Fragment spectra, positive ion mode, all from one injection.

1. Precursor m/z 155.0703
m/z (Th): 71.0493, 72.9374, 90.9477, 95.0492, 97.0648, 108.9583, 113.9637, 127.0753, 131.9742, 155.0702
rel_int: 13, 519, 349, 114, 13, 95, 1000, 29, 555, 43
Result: The ion is C8H11O3+. Much of the strong signal is not assigned to this ion. tR 319 s.

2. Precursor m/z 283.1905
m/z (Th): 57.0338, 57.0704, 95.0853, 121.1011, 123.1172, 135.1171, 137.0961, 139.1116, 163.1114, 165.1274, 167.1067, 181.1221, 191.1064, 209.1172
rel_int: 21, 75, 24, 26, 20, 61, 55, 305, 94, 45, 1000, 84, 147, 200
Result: C16H27O4+; most likely C16H26O4 as [M+H]+. No structure assigned. Confidence 0.88. tR 323 s.
Fragment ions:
- 57.0704 = C4H9+
- 135.1171 = C10H15+ (C6H12O4 lost)
- 137.0961 = C9H13O+ (C7H14O3 lost)
- 139.1116 = C9H15O+ (C7H12O3 lost)
- 163.1114 = C11H15O+ (C5H12O3 lost)
- 165.1274 = C11H17O+ (C5H10O3 lost)
- 167.1067 = C10H15O2+ (C6H12O2 lost)
- 181.1221 = C11H17O2+ (C5H10O2 lost)
- 209.1172 = C12H17O3+ (C4H10O lost)

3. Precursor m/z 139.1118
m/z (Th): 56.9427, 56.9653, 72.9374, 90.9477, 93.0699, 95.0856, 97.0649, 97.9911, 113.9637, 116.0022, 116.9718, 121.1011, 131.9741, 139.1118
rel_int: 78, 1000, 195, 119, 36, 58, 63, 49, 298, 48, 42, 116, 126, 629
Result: The ion is C9H15O+. A better scan would help confirm this. Much of the strong signal is not assigned to this ion. tR 325 s.

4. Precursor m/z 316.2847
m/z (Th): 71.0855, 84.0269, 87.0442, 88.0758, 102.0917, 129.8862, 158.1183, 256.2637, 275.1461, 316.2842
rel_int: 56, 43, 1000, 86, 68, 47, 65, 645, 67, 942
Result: Tentatively 2-[dodecyl(2-hydroxyethyl)amino]ethyl acetate, CCCCCCCCCCCCN(CCO)CCOC(C)=O or a related isomer (C18H37NO3, [M+H]+). Confidence 0.51. tR 325 s.
Ranked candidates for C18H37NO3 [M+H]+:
- 2-[dodecyl(2-hydroxyethyl)amino]ethyl acetate, CCCCCCCCCCCCN(CCO)CCOC(C)=O, p=0.35
- not listed, p=0.65
Fragment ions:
- 71.0855 = C5H11+
- 87.0442 = C4H7O2+
- 88.0758 = C4H10NO+
- 102.0917 = C5H12NO+
- 158.1183 = C8H16NO2+ (C10H22O lost)
- 256.2637 = C16H34NO+ (C2H4O2 lost)
- 316.2842 = C18H38NO3+ precursor

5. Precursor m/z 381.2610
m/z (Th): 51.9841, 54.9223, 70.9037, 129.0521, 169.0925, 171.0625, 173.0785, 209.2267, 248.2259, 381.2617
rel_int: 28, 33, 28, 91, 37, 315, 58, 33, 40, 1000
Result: Formula candidates: C20H38NaO5+ (score 0.12, explains 59%). tR 334 s.

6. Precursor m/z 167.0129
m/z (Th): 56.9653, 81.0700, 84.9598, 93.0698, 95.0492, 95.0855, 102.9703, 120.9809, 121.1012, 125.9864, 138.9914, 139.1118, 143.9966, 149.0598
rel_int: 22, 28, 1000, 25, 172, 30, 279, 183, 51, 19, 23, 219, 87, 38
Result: Reads as inorganic or metal-containing ion. Confidence 0.80. tR 338 s.

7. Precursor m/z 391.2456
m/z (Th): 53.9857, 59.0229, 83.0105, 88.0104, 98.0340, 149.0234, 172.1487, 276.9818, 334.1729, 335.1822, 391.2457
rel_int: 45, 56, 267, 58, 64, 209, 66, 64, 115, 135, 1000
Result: Best ion formula, uncertain: C21H36NaO5+. Confidence 0.74. tR 344 s.
Ranked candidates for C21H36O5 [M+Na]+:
- CCCCCCCc1ccc(OCCOCCOCCOCCO)cc1 (in silico), p=0.12
- not listed, p=0.88
Fragment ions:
- 83.0105 = C2H4NaO2+
- 149.0234 = C8H5O3+
- 335.1822 = C17H28NaO5+ (C4H8 lost)
- 391.2457 = C21H36NaO5+ precursor

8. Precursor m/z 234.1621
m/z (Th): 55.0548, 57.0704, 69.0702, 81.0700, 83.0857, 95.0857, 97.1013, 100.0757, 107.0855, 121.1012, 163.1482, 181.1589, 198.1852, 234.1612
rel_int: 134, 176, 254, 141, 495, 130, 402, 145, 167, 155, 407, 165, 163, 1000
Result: Best ion formula, uncertain: C12H25ClNO+. Confidence 0.54. tR 345 s.
Ranked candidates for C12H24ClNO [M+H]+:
- 12-chlorododecanamide, NC(=O)CCCCCCCCCCCCl, p=0.37
- not listed, p=0.63
Fragment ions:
- 55.0548 = C4H7+ (C8H18ClNO lost)
- 57.0704 = C4H9+ (C8H16ClNO lost)
- 69.0702 = C5H9+ (C7H16ClNO lost)
- 81.0700 = C6H9+ (C6H16ClNO lost)
- 83.0857 = C6H11+ (C6H14ClNO lost)
- 95.0857 = C7H11+ (C5H14ClNO lost)
- 97.1013 = C7H13+ (C5H12ClNO lost)
- 100.0757 = C5H10NO+ (C7H15Cl lost)
- 107.0855 = C8H11+ (C4H14ClNO lost)
- 121.1012 = C9H13+ (C3H12ClNO lost)
- 198.1852 = C12H24NO+ (HCl lost)
- 234.1612 = C12H25ClNO+ precursor

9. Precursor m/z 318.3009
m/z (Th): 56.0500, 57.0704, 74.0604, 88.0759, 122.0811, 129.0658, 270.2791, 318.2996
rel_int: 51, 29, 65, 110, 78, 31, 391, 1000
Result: Tentatively N,N-bis(2-hydroxyethyl)tetradecan-1-amine oxide, CCCCCCCCCCCCCC[N+]([O-])(CCO)CCO or a related isomer (C18H39NO3, [M+H]+). Likely class: Organonitrogen compounds. Confidence 0.67. tR 350 s.
Ranked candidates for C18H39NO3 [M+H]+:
- N,N-bis(2-hydroxyethyl)tetradecan-1-amine oxide, CCCCCCCCCCCCCC[N+]([O-])(CCO)CCO, p=0.67
- not listed, p=0.33
Fragment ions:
- 56.0500 = C3H6N+
- 57.0704 = C4H9+
- 74.0604 = C3H8NO+
- 88.0759 = C4H10NO+
- 122.0811 = C4H12NO3+ (C14H28 lost)
- 270.2791 = C17H36NO+ (CH4O2 lost)
- 318.2996 = C18H40NO3+ precursor

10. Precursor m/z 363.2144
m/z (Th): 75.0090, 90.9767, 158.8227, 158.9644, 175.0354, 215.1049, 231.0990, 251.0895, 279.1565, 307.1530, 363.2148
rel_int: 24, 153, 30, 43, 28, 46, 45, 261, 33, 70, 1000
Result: Best ion formula, uncertain: C19H32NaO5+. This ion alone may not settle the call. Confidence 0.58. tR 351 s.
Fragment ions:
- 215.1049 = C12H16NaO2+ (C7H16O3 lost)
- 231.0990 = C12H16NaO3+ (C7H16O2 lost)
- 251.0895 = C11H16NaO5+ (C8H16 lost)
- 279.1565 = C14H24NaO4+ (C5H8O lost)
- 363.2148 = C19H32NaO5+ precursor

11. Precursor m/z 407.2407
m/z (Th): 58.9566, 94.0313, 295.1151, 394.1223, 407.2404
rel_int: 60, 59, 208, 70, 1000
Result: Best ion formula, uncertain: C21H36NaO6+. Confidence 0.88. tR 353 s.
Fragment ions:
- 295.1151 = C13H20NaO6+ (C8H16 lost)
- 407.2404 = C21H36NaO6+ precursor

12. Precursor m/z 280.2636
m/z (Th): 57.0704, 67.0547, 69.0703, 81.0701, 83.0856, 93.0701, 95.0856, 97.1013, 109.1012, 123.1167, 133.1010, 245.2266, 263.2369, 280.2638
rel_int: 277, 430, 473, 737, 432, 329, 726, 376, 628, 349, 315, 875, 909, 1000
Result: Tentatively the lipid FA 18:2 amide (C18H33NO, [M+H]+). Confidence 0.66. tR 358 s.
Fragment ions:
- 57.0704 = C4H9+
- 67.0547 = C5H7+
- 69.0703 = C5H9+
- 81.0701 = C6H9+ (C12H25NO lost)
- 83.0856 = C6H11+ (C12H23NO lost)
- 93.0701 = C7H9+ (C11H25NO lost)
- 95.0856 = C7H11+ (C11H23NO lost)
- 97.1013 = C7H13+ (C11H21NO lost)
- 109.1012 = C8H13+ (C10H21NO lost)
- 123.1167 = C9H15+ (C9H19NO lost)
- 133.1010 = C10H13+ (C8H21NO lost)
- 245.2266 = C18H29+ (H2O + NH3 lost)
- 263.2369 = C18H31O+ (NH3 lost)
- 280.2638 = C18H34NO+ precursor

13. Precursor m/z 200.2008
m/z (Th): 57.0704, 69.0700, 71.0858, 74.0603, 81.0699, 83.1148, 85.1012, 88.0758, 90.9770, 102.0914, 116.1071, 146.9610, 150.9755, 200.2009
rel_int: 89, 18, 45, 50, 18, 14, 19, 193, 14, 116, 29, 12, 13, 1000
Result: [M+H]+ of C12H25NO; probably Dodecanamide, CCCCCCCCCCCC(N)=O or a near isomer. Likely class: Fatty Acyls. Confidence 0.75. tR 359 s.
Ranked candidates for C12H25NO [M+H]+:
- Dodecanamide, CCCCCCCCCCCC(N)=O, p=0.75
- not listed, p=0.25
Fragment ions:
- 57.0704 = C4H9+ (C8H17NO lost)
- 69.0700 = C5H9+ (C7H17NO lost)
- 71.0858 = C5H11+ (C7H15NO lost)
- 74.0603 = C3H8NO+ (C9H18 lost)
- 81.0699 = C6H9+ (C6H17NO lost)
- 85.1012 = C6H13+ (C6H13NO lost)
- 88.0758 = C4H10NO+ (C8H16 lost)
- 102.0914 = C5H12NO+ (C7H14 lost)
- 116.1071 = C6H14NO+ (C6H12 lost)
- 200.2009 = C12H26NO+ precursor

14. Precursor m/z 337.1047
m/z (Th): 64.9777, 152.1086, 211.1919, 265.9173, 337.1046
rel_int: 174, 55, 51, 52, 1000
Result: Best ion formula, uncertain: C18H18NaO5+. A better scan would help confirm this. tR 360 s.

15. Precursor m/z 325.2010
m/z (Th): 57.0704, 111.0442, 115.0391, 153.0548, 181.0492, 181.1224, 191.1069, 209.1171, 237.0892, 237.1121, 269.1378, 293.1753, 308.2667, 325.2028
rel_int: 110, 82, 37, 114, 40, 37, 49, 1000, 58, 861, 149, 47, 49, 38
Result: C18H29O5+; most likely C18H28O5 as [M+H]+. No structure assigned. Confidence 0.82. tR 361 s.
Fragment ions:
- 57.0704 = C4H9+
- 111.0442 = C6H7O2+
- 153.0548 = C8H9O3+ (C10H20O2 lost)
- 191.1069 = C12H15O2+ (C6H14O3 lost)
- 209.1171 = C12H17O3+ (C6H12O2 lost)
- 237.1121 = C13H17O4+ (C5H12O lost)
- 269.1378 = C14H21O5+ (C4H8 lost)
- 293.1753 = C17H25O4+ (CH4O lost)
- 325.2028 = C18H29O5+ precursor

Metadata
Source given for the study: environmental samples
Acquired on: Q Exactive
Method: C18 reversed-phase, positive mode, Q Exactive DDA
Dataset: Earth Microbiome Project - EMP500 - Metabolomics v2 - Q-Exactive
